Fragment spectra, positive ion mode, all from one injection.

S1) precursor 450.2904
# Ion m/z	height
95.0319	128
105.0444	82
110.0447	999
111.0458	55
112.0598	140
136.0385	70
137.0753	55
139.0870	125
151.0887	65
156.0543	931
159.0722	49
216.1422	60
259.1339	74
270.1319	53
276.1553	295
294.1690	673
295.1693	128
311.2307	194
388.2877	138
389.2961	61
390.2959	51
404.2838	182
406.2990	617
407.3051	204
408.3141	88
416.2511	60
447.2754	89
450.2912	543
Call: Mass differences fit CO2 to 406.2990, CH2O2 to 404.2838. Fragments with one fitting formula: 139.0870 C7H11N2O+, 105.0444 C6H5N2+. Retention 3.6 min.

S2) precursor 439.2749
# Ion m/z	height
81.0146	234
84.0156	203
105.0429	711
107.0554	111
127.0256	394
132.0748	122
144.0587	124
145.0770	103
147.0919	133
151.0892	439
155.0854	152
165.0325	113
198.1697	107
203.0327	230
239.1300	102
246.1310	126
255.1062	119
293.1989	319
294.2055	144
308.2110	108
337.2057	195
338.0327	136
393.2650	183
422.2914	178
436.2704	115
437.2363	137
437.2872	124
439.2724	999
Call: Fragments with one fitting formula: 155.0854 C12H11+, 147.0919 C9H11N2+. Retention 3.7 min.

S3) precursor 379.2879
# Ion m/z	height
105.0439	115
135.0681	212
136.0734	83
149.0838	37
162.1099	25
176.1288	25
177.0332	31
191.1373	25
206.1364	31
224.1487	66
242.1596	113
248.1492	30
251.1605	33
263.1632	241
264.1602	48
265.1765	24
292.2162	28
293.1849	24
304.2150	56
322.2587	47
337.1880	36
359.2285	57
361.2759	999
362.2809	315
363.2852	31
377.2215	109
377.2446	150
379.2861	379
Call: Mass differences fit H2O to 361.2759. Fragments with one fitting formula: 105.0439 C6H5N2+. Retention 3.8 min.

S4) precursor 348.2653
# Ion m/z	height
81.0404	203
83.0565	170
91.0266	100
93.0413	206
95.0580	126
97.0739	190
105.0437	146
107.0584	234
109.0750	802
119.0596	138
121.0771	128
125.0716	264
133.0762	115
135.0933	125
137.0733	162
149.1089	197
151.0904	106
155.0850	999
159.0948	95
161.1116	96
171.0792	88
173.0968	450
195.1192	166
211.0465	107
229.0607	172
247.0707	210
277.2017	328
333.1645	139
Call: Ion formula probably C20H34N3O2+. Another ion of the same compound would help confirm this. Retention 3.8 min.

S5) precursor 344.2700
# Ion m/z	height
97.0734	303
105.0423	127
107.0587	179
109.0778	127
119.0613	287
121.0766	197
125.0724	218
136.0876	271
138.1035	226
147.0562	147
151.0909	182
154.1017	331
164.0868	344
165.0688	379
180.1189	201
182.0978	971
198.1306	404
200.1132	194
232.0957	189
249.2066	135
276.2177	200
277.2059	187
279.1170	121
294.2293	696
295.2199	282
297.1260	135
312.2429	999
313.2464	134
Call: Mass differences fit CH4O to 312.2429. Retention 3.9 min.

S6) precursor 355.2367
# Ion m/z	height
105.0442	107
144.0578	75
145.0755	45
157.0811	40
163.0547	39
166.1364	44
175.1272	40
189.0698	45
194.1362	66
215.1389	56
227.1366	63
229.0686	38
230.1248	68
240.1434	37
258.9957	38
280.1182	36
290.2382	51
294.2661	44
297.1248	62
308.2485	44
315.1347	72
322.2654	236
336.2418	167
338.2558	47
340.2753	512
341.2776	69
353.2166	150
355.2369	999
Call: Fragments with one fitting formula: 145.0755 C9H9N2+, 105.0442 C6H5N2+. Retention 3.9 min.

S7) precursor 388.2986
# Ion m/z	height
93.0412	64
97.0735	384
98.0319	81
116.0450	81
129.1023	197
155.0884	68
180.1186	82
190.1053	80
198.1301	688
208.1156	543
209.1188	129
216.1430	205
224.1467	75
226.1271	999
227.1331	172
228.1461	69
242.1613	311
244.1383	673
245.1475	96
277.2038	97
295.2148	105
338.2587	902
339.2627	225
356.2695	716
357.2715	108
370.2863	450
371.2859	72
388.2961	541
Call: Mass differences fit H2O to 370.2863. Fragments with one fitting formula: 129.1023 C6H13N2O+. Retention 3.9 min.

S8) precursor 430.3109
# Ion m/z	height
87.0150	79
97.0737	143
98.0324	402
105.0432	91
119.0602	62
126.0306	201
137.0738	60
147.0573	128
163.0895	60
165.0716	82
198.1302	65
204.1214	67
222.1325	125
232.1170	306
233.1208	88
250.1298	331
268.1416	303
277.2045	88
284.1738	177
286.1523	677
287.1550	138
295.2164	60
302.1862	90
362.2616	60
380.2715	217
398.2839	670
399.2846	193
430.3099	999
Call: Mass differences fit CH4O to 398.2839. Fragments with one fitting formula: 119.0602 C7H7N2+. Retention 4.0 min.

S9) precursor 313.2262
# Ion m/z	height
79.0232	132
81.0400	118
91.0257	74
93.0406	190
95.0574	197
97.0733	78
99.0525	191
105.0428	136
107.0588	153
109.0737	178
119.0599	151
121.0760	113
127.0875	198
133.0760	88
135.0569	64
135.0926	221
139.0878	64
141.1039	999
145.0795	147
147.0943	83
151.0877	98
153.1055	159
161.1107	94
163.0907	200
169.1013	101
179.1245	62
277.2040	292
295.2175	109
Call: Mass differences fit 2 H2O to 277.2040. Fragments with one fitting formula: 169.1013 C13H13+, 133.0760 C8H9N2+, 121.0760 C7H9N2+, 119.0599 C7H7N2+. Retention 4.1 min.

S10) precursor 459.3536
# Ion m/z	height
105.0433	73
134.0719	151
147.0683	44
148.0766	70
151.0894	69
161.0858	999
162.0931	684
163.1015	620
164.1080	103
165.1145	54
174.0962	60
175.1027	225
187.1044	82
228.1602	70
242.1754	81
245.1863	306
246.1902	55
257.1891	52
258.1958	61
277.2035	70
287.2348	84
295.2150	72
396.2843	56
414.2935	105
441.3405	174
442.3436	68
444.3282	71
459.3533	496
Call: Mass differences fit H2O to 441.3405, C2H7N to 414.2935. Retention 4.2 min.

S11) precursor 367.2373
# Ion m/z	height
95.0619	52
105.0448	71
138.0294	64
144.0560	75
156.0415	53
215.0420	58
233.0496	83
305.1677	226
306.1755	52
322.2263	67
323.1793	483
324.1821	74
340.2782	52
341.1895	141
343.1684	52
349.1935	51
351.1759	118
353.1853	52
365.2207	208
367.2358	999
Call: Fragments with one fitting formula: 138.0294 C5H4N3O2+, 105.0448 C6H5N2+. Retention 4.2 min.

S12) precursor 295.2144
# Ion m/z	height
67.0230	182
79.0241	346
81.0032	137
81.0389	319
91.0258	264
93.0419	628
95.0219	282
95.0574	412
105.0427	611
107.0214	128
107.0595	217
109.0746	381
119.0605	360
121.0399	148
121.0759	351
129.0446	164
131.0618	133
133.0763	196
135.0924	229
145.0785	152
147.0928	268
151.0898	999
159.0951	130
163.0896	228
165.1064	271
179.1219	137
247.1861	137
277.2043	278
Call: Mass differences fit H2O to 277.2043. Fragments with one fitting formula: 133.0763 C8H9N2+, 121.0759 C7H9N2+, 119.0605 C7H7N2+, 107.0595 C6H7N2+. Retention 4.2 min.

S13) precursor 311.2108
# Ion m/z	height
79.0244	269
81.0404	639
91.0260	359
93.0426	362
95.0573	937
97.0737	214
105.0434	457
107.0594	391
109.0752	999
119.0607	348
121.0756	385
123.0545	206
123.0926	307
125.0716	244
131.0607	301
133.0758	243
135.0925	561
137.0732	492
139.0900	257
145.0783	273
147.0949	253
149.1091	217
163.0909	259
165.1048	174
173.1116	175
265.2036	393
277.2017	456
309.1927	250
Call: Mass differences fit CH2O2 to 265.2036. Fragments with one fitting formula: 133.0758 C8H9N2+, 131.0607 C8H7N2+, 125.0716 C6H9N2O+, 121.0756 C7H9N2+, 119.0607 C7H7N2+, 109.0752 C6H9N2+. Retention 4.2 min.

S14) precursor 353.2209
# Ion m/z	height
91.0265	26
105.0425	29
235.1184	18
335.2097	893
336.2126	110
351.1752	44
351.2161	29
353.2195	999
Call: Ion formula probably C20H30N2NaO2+. This scan alone may not settle the call. Confidence 0.68. Retention 4.3 min.
Assigned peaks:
335.2097 C20H28N2NaO+ (H2O lost)

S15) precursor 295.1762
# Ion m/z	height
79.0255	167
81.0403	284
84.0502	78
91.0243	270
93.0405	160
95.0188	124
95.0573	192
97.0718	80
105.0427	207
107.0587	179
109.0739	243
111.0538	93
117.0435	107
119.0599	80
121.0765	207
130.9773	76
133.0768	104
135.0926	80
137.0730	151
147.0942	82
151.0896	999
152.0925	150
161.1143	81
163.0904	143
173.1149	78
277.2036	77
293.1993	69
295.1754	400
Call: Fragments with one fitting formula: 121.0765 C7H9N2+, 119.0599 C7H7N2+. Retention 4.3 min.

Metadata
Organism listed for the study: Several mushrooms species
Mass spectrometer: impact HD
Sample metadata: setting: wild collected, mushroom festival, rural; material: mushroom fruiting body tissue; extract: methanol
Title: Mount Pisgah Mushrooms 2019 Samples
